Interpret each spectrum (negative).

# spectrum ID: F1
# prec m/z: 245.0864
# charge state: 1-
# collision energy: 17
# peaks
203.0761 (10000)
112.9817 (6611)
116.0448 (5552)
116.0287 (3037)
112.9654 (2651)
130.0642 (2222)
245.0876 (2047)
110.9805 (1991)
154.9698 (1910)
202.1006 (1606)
Precursor loses C2H2O to 203.0761, C5H7NO3 to 116.0448. Formula: undetermined. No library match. Observed at 83 s.

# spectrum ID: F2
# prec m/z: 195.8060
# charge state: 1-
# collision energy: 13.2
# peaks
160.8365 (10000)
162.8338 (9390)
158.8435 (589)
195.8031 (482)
Likely inorganic or metal-containing ion. Confidence 0.80. Observed at 87 s.

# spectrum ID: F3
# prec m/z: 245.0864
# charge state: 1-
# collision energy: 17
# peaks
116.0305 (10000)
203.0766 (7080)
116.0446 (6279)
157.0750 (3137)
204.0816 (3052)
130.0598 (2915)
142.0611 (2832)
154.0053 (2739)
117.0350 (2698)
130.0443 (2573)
Precursor loses C2H2O to 203.0766, C5H7NO3 to 116.0446. Formula: undetermined. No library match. Observed at 93 s.

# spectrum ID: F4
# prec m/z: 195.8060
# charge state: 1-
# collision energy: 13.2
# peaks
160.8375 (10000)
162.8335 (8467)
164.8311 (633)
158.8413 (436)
Likely inorganic or metal-containing ion. Confidence 0.80. Observed at 106 s.

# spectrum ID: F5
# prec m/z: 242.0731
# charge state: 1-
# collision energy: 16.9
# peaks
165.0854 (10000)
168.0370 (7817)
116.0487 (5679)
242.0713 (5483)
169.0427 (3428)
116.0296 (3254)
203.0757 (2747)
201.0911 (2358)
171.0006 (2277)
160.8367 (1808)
Formula: undetermined. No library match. Observed at 125 s.

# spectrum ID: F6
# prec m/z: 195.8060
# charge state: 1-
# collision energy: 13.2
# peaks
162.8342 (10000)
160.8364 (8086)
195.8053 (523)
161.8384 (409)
Likely inorganic or metal-containing ion. Confidence 0.80. Observed at 129 s.

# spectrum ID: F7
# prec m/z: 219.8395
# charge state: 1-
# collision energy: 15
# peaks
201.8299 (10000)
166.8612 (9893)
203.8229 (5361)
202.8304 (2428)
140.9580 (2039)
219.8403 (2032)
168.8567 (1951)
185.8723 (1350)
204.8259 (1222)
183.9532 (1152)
Likely inorganic or metal-containing ion. Confidence 0.80. Observed at 130 s.

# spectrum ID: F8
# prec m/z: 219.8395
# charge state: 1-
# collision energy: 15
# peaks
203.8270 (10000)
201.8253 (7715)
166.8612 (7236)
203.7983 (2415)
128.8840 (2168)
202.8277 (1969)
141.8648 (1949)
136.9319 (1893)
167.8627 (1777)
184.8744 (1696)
Likely inorganic or metal-containing ion. A better scan would help confirm this. Confidence 0.78. Observed at 141 s.

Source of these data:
Organism: Homo sapiens
MS platform: Agilent 6550 QTOF
Material: follicular fluid
Method: RPLC negative mode
Sample: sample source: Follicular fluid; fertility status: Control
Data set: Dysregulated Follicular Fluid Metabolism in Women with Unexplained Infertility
